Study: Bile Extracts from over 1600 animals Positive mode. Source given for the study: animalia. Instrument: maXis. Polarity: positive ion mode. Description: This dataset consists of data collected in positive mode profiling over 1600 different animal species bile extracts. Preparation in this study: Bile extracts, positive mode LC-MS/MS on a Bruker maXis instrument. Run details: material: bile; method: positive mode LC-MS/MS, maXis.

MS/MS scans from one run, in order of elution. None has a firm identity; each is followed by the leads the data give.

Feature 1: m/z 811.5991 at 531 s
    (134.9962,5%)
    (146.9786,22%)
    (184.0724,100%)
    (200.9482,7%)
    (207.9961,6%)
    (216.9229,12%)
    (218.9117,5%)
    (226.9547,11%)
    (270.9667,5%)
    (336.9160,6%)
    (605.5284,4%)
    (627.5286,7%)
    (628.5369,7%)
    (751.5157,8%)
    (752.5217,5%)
A weak lead: PC 38:4, C46H84NO8P, [M+H]+. The selected precursor is its M+1 isotope peak.

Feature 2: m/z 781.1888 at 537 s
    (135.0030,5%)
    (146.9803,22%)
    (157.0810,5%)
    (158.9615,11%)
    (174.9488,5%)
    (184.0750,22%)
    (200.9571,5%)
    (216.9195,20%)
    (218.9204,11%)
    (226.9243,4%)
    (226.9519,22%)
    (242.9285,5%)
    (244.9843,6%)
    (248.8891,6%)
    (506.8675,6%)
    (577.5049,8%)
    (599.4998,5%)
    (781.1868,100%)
Likely siloxane background ion. A better scan would help confirm this.

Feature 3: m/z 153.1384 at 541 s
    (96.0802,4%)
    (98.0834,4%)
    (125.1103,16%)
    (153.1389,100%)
The ion is C9H17N2+.

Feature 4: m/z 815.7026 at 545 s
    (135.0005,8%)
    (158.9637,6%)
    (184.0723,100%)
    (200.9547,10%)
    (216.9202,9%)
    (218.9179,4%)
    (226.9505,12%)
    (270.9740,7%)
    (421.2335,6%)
C47H96N2O6P+; most likely C47H95N2O6P as [M+H]+. No structure assigned. A better scan would help confirm this.
Assigned peaks: 184.0723 = C5H15NO4P+

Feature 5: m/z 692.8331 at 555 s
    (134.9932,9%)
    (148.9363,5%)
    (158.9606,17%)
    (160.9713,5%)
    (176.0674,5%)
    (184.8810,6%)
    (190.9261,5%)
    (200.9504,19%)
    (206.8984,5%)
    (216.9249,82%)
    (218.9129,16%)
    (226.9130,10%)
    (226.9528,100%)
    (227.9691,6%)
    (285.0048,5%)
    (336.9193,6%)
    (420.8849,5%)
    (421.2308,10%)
Likely inorganic or metal-containing ion.

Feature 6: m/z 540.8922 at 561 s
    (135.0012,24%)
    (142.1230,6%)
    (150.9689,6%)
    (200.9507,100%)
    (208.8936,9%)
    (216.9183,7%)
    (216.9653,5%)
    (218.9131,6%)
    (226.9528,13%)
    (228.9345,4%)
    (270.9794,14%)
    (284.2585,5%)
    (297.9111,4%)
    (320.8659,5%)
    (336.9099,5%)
Likely inorganic or metal-containing ion.

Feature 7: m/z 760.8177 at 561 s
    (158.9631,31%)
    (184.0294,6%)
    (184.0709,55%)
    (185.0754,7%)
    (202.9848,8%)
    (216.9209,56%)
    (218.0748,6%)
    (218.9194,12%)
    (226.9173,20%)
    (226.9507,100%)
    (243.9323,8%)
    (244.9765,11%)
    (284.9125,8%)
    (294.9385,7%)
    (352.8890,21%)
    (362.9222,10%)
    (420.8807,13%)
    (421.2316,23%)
Reads as salt cluster ion (C10H10O20ClNa12+).

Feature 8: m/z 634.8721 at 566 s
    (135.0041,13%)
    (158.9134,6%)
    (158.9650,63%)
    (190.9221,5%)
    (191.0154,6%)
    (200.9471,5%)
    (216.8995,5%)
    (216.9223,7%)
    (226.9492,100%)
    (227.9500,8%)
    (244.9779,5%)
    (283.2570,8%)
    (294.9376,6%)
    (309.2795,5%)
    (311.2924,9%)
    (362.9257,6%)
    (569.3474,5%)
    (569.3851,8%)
Likely inorganic or metal-containing ion.

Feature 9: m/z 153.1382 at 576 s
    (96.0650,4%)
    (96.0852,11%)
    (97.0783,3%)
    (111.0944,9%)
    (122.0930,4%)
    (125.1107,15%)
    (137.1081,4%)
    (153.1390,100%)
The ion is C9H17N2+. A better scan would help confirm this.

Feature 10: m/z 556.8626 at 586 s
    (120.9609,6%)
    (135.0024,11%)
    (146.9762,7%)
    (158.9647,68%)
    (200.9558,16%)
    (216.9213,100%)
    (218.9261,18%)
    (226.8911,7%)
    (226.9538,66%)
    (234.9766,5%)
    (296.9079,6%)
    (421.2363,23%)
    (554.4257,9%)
Likely inorganic or metal-containing ion.

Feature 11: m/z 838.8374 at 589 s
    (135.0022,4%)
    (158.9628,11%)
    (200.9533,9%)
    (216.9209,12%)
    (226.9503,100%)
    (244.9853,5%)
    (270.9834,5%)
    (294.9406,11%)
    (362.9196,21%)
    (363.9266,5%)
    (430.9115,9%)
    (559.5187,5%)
Reads as salt cluster ion (C12H8O20F6Na11+).

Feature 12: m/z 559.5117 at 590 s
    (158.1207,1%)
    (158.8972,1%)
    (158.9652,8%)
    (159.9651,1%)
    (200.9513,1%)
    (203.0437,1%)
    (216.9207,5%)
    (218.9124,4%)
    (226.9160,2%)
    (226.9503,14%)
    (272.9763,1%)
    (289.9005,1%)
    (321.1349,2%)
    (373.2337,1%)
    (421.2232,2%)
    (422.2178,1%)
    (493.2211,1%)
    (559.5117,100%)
Likely inorganic or metal-containing ion.

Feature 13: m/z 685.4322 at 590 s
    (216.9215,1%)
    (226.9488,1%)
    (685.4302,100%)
The ion is C42H63NaO4P+. This ion alone may not settle the call.

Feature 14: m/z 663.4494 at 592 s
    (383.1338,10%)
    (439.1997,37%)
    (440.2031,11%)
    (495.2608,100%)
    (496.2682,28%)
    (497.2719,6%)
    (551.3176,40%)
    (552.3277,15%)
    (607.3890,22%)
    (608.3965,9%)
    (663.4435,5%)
[M+H]+ of C42H63O4P, probably Tris(2,4-di-tert-butylphenyl)phosphate, CC(C)(C)c1ccc(OP(=O)(Oc2ccc(C(C)(C)C)cc2C(C)(C)C)Oc2ccc(C(C)(C)C)cc2C(C)(C)C)c(C(C)(C)C)c1. Likely class: Organic phosphoric acids and derivatives.
Possible structures for C42H63O4P [M+H]+ (probability): Tris(2,4-di-tert-butylphenyl)phosphate, CC(C)(C)c1ccc(OP(=O)(Oc2ccc(C(C)(C)C)cc2C(C)(C)C)Oc2ccc(C(C)(C)C)cc2C(C)(C)C)c(C(C)(C)C)c1 (83%) | none of these (17%)
Assigned peaks: 439.1997 = C26H32O4P+ | 495.2608 = C30H40O4P+ | 496.2682 = C30H41O4P+• | 607.3890 = C38H56O4P+ | 663.4435 = C42H64O4P+ precursor

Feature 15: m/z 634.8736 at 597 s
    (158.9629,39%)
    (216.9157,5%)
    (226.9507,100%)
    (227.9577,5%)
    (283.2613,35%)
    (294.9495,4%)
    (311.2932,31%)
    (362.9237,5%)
Likely inorganic or metal-containing ion.
